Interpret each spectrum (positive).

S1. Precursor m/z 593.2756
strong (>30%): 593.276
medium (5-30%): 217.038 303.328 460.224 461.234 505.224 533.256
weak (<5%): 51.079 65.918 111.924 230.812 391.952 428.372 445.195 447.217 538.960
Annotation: Losses from the precursor: C2H4O2 to 533.256, C5H8O4 to 461.234. No confident formula. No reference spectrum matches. It comes off at 11.0 min.

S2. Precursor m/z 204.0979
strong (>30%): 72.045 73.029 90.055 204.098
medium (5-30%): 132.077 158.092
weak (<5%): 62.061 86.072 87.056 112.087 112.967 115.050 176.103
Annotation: Best ion formula, uncertain: C7H14N3O4+. Confidence 0.82. It comes off at 13.9 min.
Peak assignments: 204.098: C7H14N3O4+ (precursor) | 158.092: C6H12N3O2+ loss of CH2O2 | 132.077: C4H10N3O2+ loss of C3H4O2 | 112.087: C5H10N3+ loss of C2H4O4 | 90.055: C3H8NO2+ | 86.072: C3H8N3+ | 73.029: C3H5O2+ | 72.045: C3H6NO+

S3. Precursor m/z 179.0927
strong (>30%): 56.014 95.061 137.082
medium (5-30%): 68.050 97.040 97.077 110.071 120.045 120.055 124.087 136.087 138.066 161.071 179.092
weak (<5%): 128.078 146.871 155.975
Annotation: Best ion formula, uncertain: C8H11N4O+. Confidence 0.80. It comes off at 11.6 min.
Peak assignments: 179.092: C8H11N4O+ (precursor) | 138.066: C6H8N3O+ loss of C2H3N | 137.082: C6H9N4+ loss of C2H2O | 136.087: C7H10N3+ loss of HNCO | 124.087: C6H10N3+ loss of C2HNO | 120.055: C6H6N3+ loss of C2H5NO | 120.045: C7H6NO+ loss of CH5N3 | 110.071: C5H8N3+ loss of C3H3NO | 97.077: C5H9N2+ loss of C3H2N2O | 97.040: C4H5N2O+ loss of C4H6N2 | 95.061: C5H7N2+ loss of C3H4N2O | 68.050: C4H6N+ | 56.014: C2H2NO+

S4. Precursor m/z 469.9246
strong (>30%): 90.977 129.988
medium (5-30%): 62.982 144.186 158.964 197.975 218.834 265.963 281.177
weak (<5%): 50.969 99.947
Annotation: Reads as inorganic or metal-containing ion. Confidence 0.80. It comes off at 13.2 min.

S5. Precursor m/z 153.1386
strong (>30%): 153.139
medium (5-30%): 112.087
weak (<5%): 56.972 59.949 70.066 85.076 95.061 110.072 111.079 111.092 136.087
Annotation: Composition C9H17N2+; not identified further. This scan alone may not settle the call. It comes off at 11.4 min.

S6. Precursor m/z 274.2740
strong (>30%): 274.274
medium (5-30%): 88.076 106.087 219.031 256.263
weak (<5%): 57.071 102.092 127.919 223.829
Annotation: Composition C16H36NO2+; not identified further. Confidence 1.00. It comes off at 11.5 min.
Peak assignments: 274.274: C16H36NO2+ (precursor) | 256.263: C16H34NO+ loss of H2O | 106.087: C4H12NO2+ | 102.092: C5H12NO+ | 88.076: C4H10NO+ | 57.071: C4H9+

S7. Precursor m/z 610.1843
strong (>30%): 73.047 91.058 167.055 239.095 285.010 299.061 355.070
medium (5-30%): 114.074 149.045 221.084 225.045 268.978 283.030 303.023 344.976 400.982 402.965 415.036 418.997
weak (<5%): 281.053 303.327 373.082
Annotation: Reads as siloxane background ion. Confidence 0.95. It comes off at 11.4 min.

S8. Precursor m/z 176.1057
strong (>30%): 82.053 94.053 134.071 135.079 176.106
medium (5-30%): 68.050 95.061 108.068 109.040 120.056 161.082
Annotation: Fragments with one fitting formula: 134.071 C7H8N3+, 120.056 C6H6N3+, 68.050 C4H6N+. No confident formula. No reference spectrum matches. It comes off at 11.4 min.

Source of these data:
Source given for the study: environmental samples
Acquired on: Q Exactive HF
Preparation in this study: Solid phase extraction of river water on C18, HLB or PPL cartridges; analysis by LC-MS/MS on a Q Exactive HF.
This injection: material: river water dissolved organic matter; extract: PPL solid phase extraction
Project: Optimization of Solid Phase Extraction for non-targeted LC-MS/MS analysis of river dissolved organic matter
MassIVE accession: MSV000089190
